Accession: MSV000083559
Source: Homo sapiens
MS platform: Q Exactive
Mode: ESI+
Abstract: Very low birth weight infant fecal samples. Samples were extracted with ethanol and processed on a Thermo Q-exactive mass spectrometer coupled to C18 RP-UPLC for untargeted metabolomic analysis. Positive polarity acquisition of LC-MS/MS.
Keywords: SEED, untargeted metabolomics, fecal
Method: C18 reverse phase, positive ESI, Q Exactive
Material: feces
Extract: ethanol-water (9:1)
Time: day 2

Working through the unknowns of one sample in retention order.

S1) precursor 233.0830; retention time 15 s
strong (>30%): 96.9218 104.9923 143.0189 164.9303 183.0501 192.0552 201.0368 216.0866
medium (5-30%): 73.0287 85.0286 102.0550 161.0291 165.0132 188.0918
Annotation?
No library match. Formula: undetermined. Low-mass fragments fit 85.0286 C4H5O2+, 73.0287 C3H5O2+.

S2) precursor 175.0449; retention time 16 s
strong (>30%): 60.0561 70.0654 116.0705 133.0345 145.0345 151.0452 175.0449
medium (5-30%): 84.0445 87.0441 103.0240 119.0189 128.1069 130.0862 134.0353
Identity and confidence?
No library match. Formula: undetermined. Losses from the precursor: CH2O to 145.0345, C2H2O to 133.0345.

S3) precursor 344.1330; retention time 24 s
strong (>30%): 105.0335 [C7H5O+] 163.0754 [C10H11O2+] 165.0546 [C9H9O3+] 280.1172 [C14H18NO5+] 308.1121 [C15H18NO6+] 326.1232 [C15H20NO7+]
medium (5-30%): 89.0598 [C4H9O2+] 133.0858 [C6H13O3+] 136.0756 [C8H10NO+] 148.0757 [C9H10NO+] 164.0784 182.0811 [C9H12NO3+] 327.1284 344.1328 [C15H22NO8+ precursor]
What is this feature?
Tentatively N-Fructosyl tyrosine, O=C(O)C(Cc1ccc(O)cc1)NCC1(O)OC(CO)C(O)C1O or a related isomer (C15H21NO8, [M+H]+). Class: Carboxylic acids and derivatives.
Candidates for C15H21NO8 [M+H]+, with the chance of each: N-(1-deoxy-fructopyranos-1-yl)-tyrosine betaine, O=C(O)C(Cc1ccc(O)cc1)NCC1(O)OCC(O)C(O)C1O (0.17); N-Fructosyl tyrosine, O=C(O)C(Cc1ccc(O)cc1)NCC1(O)OC(CO)C(O)C1O (0.09); other (0.74)

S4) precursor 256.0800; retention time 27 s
strong (>30%): 85.0286 [C4H5O2+] 126.0550 [C6H8NO2+] 256.0819 [C11H14NO6+ precursor]
medium (5-30%): 70.0655 [C4H8N+] 89.0598 [C4H9O2+] 108.0443 [C6H6NO+] 125.0710 133.0858 136.0758 [C8H10NO+] 140.0680 169.0497 [C8H9O4+] 195.0630 239.1489 240.0868
Which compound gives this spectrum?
Tentatively Diroximel, COC(=O)C=CC(=O)OCCN1C(=O)CCC1=O or a related isomer (C11H13NO6, [M+H]+).
Candidates for C11H13NO6 [M+H]+, with the chance of each: Diroximel, COC(=O)C=CC(=O)OCCN1C(=O)CCC1=O (0.15); other (0.85)

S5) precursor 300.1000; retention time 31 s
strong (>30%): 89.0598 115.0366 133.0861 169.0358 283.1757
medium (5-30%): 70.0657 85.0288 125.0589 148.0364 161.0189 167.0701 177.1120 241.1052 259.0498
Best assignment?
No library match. Formula: undetermined. Low-mass fragments fit 89.0598 C4H9O2+, 85.0288 C4H5O2+, 70.0657 C4H8N+. Often a marker: 89.0598 (polyethylene glycol unit); isomers are possible.

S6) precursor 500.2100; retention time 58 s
strong (>30%): 137.0597 [C8H9O2+]
medium (5-30%): 138.0631 251.0999
weak (<5%): 179.0702 273.1105
Best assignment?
Tentatively COc1cc(C(CO)C(O)c2ccc(OC3OC(CO)C(O)C(O)C3O)c(OC)c2)ccc1O or a related isomer (C23H30O11, [M+NH4]+).
Candidates for C23H30O11 [M+NH4]+, with the chance of each: Hovetrichoside A, COc1cc(C(CO)C(OC2OC(CO)C(O)C(O)C2O)c2ccc(O)c(OC)c2)ccc1O (0.12); COc1cc(C(CO)C(O)c2ccc(OC3OC(CO)C(O)C(O)C3O)c(OC)c2)ccc1O (0.11); other (0.77)

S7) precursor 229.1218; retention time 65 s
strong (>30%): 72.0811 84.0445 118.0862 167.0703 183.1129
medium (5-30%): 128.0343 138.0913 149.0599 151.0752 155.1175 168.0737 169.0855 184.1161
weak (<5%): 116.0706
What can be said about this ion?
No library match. Formula: undetermined. Low-mass fragments fit 72.0811 C4H10N+.

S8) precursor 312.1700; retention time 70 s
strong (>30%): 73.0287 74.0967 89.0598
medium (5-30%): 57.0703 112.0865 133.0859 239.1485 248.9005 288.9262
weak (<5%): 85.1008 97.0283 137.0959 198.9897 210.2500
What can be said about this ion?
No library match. Formula: undetermined. Low-mass fragments fit 112.0865 C5H10N3+, 89.0598 C4H9O2+, 74.0967 C4H12N+, 73.0287 C3H5O2+, 57.0703 C4H9+. Often a marker: 89.0598 (polyethylene glycol unit); isomers are possible.

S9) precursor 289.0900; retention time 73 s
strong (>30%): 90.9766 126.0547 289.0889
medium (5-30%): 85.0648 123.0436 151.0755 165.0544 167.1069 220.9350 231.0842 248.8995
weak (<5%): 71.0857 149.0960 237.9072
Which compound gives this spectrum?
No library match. Formula: undetermined. Low-mass fragments fit 71.0857 C5H11+.

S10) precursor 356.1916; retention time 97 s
strong (>30%): 103.0389 [C4H7O3+] 265.1279 [C11H21O7+]
medium (5-30%): 87.0441 [C4H7O2+] 89.0597 [C4H9O2+] 103.0753 [C5H11O2+] 133.0859 [C6H13O3+] 147.0650 [C6H11O4+] 163.0966 [C7H15O4+] 191.0910 [C8H15O5+] 235.1175 [C10H19O6+] 266.1313 297.0920 311.1320 [C12H23O9+] 356.1921 [C14H30NO9+ precursor]
What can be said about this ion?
Tentatively CCOC(=O)COCCOCCOCCOCCOCC(=O)O (C14H26O9, [M+NH4]+).
Candidates for C14H26O9 [M+NH4]+, with the chance of each: CCOC(=O)COCCOCCOCCOCCOCC(=O)O (0.69); other (0.31)

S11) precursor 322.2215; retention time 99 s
strong (>30%): 85.0649 [C5H9O+] 167.1068 [C10H15O2+]
medium (5-30%): 99.0440 [C5H7O2+] 107.0854 [C8H11+] 109.0650 [C7H9O+] 121.1010 [C9H13+] 125.0961 [C8H13O+] 149.0965 [C10H13O+] 153.0910 [C9H13O2+] 185.1170 223.1327 [C13H19O3+] 241.1434 [C13H21O4+] 303.1400 305.1361
Annotation?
Likely formula C15H28O6 ([M+NH4]+, ion C15H32NO6+).

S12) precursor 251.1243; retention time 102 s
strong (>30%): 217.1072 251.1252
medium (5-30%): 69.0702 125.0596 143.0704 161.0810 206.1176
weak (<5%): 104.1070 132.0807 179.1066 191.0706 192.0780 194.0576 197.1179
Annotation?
Best ion formula, uncertain: C12H20NaO4+.

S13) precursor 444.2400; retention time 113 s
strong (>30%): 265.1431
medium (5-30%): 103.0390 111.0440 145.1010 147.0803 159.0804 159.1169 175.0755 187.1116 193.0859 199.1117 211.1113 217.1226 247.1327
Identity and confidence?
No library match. Ranked ion formulas (unconfirmed): C22H38NO6S+ (score 0.32, explains 100%); C25H34NO6+ (score 0.08, explains 100%). Low-mass fragments fit 159.1169 C12H15+, 145.1010 C11H13+, 103.0390 C4H7O3+.

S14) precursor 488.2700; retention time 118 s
strong (>30%): 103.0390 [C4H7O3+] 195.0991 [C9H13N3O2+•] 255.1320
medium (5-30%): 87.0442 [C4H7O2+] 89.0598 [C4H9O2+] 103.0752 [C5H11O2+] 133.0859 [C6H13O3+] 147.0651 [C6H11O4+] 181.0495 [C9H9O4+] 196.1026 429.1699
weak (<5%): 131.0705 191.0915 397.2076 [C18H29N4O6+]
What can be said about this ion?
Best ion formula, uncertain: C21H38N5O8+. This scan alone may not settle the call.

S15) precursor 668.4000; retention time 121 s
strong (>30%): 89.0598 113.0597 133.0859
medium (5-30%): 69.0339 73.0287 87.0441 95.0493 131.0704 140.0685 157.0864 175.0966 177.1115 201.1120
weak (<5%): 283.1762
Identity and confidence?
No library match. Ranked ion formulas (unconfirmed): C35H58NO11+ (score 0.36, explains 91%). Low-mass fragments fit 157.0864 C8H13O3+, 89.0598 C4H9O2+, 87.0441 C4H7O2+, 73.0287 C3H5O2+, 69.0339 C4H5O+. Often a marker: 89.0598 (polyethylene glycol unit); isomers are possible.

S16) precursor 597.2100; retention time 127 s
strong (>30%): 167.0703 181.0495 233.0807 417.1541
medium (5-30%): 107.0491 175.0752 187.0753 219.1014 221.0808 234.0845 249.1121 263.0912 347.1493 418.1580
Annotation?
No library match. Ranked ion formulas (unconfirmed): C35H33O9+ (score 0.28, explains 93%).

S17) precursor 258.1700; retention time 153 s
strong (>30%): 86.0602 [C4H8NO+] 95.0856 [C7H11+] 104.0706 [C4H10NO2+] 155.1068 [C9H15O2+]
medium (5-30%): 87.0442 [C4H7O2+] 93.0700 [C7H9+] 109.1012 [C8H13+] 119.0856 [C9H11+] 137.0961 [C9H13O+] 156.1103 212.2010 222.1486 [C13H20NO2+] 240.1595 [C13H22NO3+] 258.1702 [C13H24NO4+ precursor]
What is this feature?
Likely formula C13H23NO4 ([M+H]+, ion C13H24NO4+).

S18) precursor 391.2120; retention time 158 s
strong (>30%): 149.0235 [C8H5O3+] 391.2113 [C20H32NaO6+ precursor]
medium (5-30%): 57.0704 [C4H9+] 59.0497 [C3H7O+] 71.0859 [C5H11+] 99.0442 [C5H7O2+] 123.0803 [C8H11O+] 125.0962 [C8H13O+] 143.0704 [C7H11O3+] 143.1068 [C8H15O2+] 150.0269 167.0339 [C8H7O4+] 213.1118 [C11H17O4+] 373.1981 [C20H30NaO5+]
What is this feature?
Best ion formula, uncertain: C20H32NaO6+.

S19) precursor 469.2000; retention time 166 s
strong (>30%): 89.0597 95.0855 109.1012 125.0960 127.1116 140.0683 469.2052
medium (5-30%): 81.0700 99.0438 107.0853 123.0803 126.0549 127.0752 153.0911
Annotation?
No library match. Formula: undetermined. Low-mass fragments fit 109.1012 C8H13+, 107.0853 C8H11+, 95.0855 C7H11+, 89.0597 C4H9O2+, 81.0700 C6H9+. Often a marker: 89.0597 (polyethylene glycol unit); isomers are possible.

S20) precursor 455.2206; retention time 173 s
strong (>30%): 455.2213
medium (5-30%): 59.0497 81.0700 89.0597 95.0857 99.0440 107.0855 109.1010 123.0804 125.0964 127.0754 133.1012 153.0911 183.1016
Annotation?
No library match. Formula: undetermined. Low-mass fragments fit 133.1012 C10H13+, 125.0964 C8H13O+, 109.1010 C8H13+, 107.0855 C8H11+, 95.0857 C7H11+, 89.0597 C4H9O2+, 81.0700 C6H9+, 59.0497 C3H7O+. Often a marker: 89.0597 (polyethylene glycol unit); isomers are possible.

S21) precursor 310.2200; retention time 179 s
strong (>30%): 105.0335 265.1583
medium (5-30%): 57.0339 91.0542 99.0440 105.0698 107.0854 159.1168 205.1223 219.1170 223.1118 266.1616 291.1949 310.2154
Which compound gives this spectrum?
Best ion formula, uncertain: C14H32NO6+. This spectrum alone may not be enough to confirm it. Much of the strong signal is not assigned to this ion.

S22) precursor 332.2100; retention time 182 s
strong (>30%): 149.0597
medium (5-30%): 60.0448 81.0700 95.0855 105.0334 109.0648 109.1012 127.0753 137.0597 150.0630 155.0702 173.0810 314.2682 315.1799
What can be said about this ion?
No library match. Formula: undetermined. Low-mass fragments fit 109.1012 C8H13+, 95.0855 C7H11+, 81.0700 C6H9+, 60.0448 C2H6NO+.

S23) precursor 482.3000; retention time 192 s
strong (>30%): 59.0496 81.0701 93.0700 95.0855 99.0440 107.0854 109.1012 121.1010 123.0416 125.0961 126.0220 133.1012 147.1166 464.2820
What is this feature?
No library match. Formula: undetermined. Low-mass fragments fit 147.1166 C11H15+, 133.1012 C10H13+, 121.1010 C9H13+, 109.1012 C8H13+, 107.0854 C8H11+, 95.0855 C7H11+, 93.0700 C7H9+, 81.0701 C6H9+, 59.0496 C3H7O+.

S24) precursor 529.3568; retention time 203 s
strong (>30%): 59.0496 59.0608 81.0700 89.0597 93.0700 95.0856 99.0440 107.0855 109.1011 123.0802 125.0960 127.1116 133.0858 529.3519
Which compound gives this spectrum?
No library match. Formula: undetermined. Low-mass fragments fit 109.1011 C8H13+, 107.0855 C8H11+, 95.0856 C7H11+, 93.0700 C7H9+, 89.0597 C4H9O2+, 81.0700 C6H9+, 59.0608 C2H7N2+, 59.0496 C3H7O+. Often a marker: 89.0597 (polyethylene glycol unit); isomers are possible.

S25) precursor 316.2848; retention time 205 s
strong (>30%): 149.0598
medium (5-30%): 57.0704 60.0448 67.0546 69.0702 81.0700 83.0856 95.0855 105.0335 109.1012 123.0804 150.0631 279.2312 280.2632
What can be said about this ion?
Best ion formula, uncertain: C18H38NO3+.

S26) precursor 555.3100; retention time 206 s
strong (>30%): 59.0496 [C3H7O+] 115.0754 [C6H11O2+] 117.0911 [C6H13O2+] 125.0962 [C8H13O+] 555.3138 [C27H48NaO10+ precursor]
medium (5-30%): 81.0701 [C6H9+] 89.0598 [C4H9O2+] 93.0700 [C7H9+] 95.0855 [C7H11+] 97.0649 [C6H9O+] 99.0443 [C5H7O2+] 107.0857 [C8H11+] 109.1014 [C8H13+] 143.1066 [C8H15O2+]
Which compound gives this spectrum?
Best ion formula, uncertain: C27H48NaO10+. Another ion of the same compound would help confirm this.

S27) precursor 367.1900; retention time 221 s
strong (>30%): 180.9897 [C4H6O6P+]
medium (5-30%): 71.0858 [C5H11+] 81.0700 [C6H9+] 95.0856 [C7H11+] 109.1013 [C8H13+] 113.0598 [C6H9O2+] 149.0601 [C9H9O2+] 152.9949 [C3H6O5P+] 162.9791 [C4H4O5P+] 163.0755 [C10H11O2+] 171.1019 [C9H15O3+] 237.0523 [C8H14O6P+] 255.0628 [C8H16O7P+] 275.2002
Best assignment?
Likely formula C16H31O7P ([M+H]+, ion C16H32O7P+).

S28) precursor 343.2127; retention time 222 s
strong (>30%): 67.0546 [C5H7+] 71.0858 [C5H11+] 93.0700 [C7H9+] 95.0856 [C7H11+] 97.1012 [C7H13+] 99.0805 [C6H11O+] 105.0336 [C7H5O+] 109.1012 [C8H13+] 125.0961 [C8H13O+] 137.0961 [C9H13O+] 155.1068 [C9H15O2+] 163.0755 [C10H11O2+] 189.1122 [C9H17O4+]
medium (5-30%): 107.0855 [C8H11+]
What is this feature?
Likely formula C18H30O6 ([M+H]+, ion C18H31O6+).

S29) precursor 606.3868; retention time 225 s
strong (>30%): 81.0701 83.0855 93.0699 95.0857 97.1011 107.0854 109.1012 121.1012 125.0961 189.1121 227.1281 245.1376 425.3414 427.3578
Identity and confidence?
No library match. Formula: undetermined. Low-mass fragments fit 121.1012 C9H13+, 109.1012 C8H13+, 107.0854 C8H11+, 97.1011 C7H13+, 95.0857 C7H11+, 93.0699 C7H9+, 83.0855 C6H11+, 81.0701 C6H9+.
